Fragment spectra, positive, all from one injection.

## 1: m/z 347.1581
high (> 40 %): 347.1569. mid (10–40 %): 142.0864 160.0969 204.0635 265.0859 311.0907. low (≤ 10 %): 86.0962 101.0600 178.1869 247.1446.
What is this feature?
Small ions: 160.0969 C7H14NO3+, 142.0864 C7H12NO2+, 101.0600 C5H9O2+, 86.0962 C5H12N+. tR 169 s.

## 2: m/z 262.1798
high (> 40 %): 262.1801 [precursor]. mid (10–40 %): 162.1277 [C11H16N+]. low (≤ 10 %): 199.0942 213.8142.
Best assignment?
Likely formula C16H23NO2 ([M+H]+, ion C16H24NO2+). Confidence 0.82. tR 170 s.

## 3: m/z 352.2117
high (> 40 %): 352.2126 [precursor]. mid (10–40 %): 101.0596 [C5H9O2+] 234.1494 [C14H20NO2+]. low (≤ 10 %): 55.0547 [C4H7+] 84.0810 [C5H10N+] 216.1388 [C14H18NO+] 236.2979 252.1602 [C14H22NO3+] 270.3313 275.8344.
Which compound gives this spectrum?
Best ion formula, uncertain: C19H30NO5+. Confidence 0.78. tR 171 s.

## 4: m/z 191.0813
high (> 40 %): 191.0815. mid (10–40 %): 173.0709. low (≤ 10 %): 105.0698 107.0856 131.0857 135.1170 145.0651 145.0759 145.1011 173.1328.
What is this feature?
The ion is C10H11N2O2+. tR 171 s.

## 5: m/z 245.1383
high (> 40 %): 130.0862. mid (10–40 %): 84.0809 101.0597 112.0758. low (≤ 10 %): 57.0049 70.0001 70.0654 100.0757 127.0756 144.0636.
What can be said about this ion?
Small ions: 127.0756 C7H11O2+, 112.0758 C6H10NO+, 101.0597 C5H9O2+, 100.0757 C5H10NO+, 84.0809 C5H10N+, 70.0654 C4H8N+. Commonly read as 84.0809 (lysine or pipecolate immonium), though other structures fit. tR 171 s.

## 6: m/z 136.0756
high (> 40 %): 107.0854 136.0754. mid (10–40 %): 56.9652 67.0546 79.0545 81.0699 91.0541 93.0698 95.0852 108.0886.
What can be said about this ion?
The ion is C8H10NO+. tR 172 s.

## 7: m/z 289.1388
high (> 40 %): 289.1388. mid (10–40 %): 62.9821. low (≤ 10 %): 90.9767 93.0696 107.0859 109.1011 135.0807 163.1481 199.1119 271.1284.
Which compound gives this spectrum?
Losses from the precursor: H2O to 271.1284. Small ions: 163.1481 C12H19+, 135.0807 C9H11O+, 109.1011 C8H13+, 107.0859 C8H11+, 93.0696 C7H9+. tR 173 s.

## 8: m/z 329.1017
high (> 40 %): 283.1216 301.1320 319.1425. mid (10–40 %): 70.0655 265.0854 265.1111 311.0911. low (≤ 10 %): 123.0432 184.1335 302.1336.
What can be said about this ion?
Losses from the precursor: H2O to 311.0911, CH2O2 + H2O to 265.0854. Small ions: 70.0655 C4H8N+. Commonly read as 70.0655 (proline immonium), though other structures fit. tR 173 s.

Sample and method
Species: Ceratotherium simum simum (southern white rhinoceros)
Instrument: Q Exactive
Sample metadata: setting: zoo; extract: methanol-water (1:1); health: healthy; sex: female; method: C18 reverse phase, positive ESI, Q Exactive; latitude and longitude as deposited: 32.88 N, 117.23 W; material: feces
Project: SD Zoo - Rhino fecal samples 2019
Keywords: Rhino, fecal
